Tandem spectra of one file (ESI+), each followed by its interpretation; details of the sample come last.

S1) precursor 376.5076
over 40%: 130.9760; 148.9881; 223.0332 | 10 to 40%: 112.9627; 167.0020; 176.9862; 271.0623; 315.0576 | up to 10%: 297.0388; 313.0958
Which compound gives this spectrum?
Reads as inorganic or metal-containing ion. A better scan would help confirm this. tR 9.6 min.

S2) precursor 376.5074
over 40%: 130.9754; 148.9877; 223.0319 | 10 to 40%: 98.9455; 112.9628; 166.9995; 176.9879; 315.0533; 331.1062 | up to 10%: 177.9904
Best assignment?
Reads as inorganic or metal-containing ion. A better scan would help confirm this. tR 9.6 min.

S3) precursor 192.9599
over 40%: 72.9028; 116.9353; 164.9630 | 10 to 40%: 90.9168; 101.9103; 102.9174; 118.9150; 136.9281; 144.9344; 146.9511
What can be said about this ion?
Reads as inorganic or metal-containing ion. tR 9.6 min.

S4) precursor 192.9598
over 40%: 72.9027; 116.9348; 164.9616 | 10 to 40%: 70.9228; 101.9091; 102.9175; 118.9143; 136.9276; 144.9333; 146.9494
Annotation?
Reads as inorganic or metal-containing ion. tR 9.6 min.

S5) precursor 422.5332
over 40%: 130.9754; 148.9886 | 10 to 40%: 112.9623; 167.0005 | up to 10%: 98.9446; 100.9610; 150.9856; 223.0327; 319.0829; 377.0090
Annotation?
Reads as inorganic or metal-containing ion. tR 9.6 min.

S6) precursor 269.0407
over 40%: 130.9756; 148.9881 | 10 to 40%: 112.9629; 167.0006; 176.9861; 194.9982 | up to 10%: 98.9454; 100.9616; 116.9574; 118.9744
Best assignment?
Reads as inorganic or metal-containing ion. tR 9.5 min.

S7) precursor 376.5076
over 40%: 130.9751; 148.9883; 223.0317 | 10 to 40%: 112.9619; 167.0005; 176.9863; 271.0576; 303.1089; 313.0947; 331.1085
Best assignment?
Reads as inorganic or metal-containing ion. A better scan would help confirm this. tR 9.5 min.

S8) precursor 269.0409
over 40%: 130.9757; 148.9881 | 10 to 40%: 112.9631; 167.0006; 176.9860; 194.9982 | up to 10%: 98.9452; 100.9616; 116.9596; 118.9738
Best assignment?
Reads as inorganic or metal-containing ion. tR 9.6 min.

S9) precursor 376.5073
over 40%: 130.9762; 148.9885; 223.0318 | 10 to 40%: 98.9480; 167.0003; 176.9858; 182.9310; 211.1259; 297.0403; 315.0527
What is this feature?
Reads as inorganic or metal-containing ion. A better scan would help confirm this. tR 9.6 min.

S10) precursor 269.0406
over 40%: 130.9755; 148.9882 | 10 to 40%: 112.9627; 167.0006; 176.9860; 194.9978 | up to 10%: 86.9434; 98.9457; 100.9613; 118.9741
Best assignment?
Reads as inorganic or metal-containing ion. tR 9.5 min.

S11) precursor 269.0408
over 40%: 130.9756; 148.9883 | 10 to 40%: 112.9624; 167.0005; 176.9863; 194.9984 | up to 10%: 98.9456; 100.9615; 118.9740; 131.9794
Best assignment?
Reads as inorganic or metal-containing ion. tR 9.5 min.

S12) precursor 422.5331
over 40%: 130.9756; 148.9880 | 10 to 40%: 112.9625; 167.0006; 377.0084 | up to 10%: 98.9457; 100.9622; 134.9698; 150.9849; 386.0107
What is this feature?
Reads as inorganic or metal-containing ion. tR 9.6 min.

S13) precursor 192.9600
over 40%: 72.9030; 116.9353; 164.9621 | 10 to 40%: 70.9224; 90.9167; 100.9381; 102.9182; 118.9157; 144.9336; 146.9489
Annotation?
Reads as inorganic or metal-containing ion. tR 9.6 min.

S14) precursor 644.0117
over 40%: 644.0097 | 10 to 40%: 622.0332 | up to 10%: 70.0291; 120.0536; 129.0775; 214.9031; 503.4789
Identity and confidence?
Reads as inorganic or metal-containing ion. A better scan would help confirm this. tR 9.5 min.

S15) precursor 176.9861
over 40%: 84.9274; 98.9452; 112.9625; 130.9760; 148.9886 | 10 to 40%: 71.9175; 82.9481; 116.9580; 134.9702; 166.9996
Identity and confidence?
Reads as inorganic or metal-containing ion. tR 9.5 min.

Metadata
Organism or sample type: Staphylococcus sp.
Mass spectrometer: impact HD
Extract: SPE HLB, 100% MeOH elution
Setting: human skin isolate
Medium: TSB
Material: culture extract of skin isolate
Study: Human Skin Microbiome Isolates
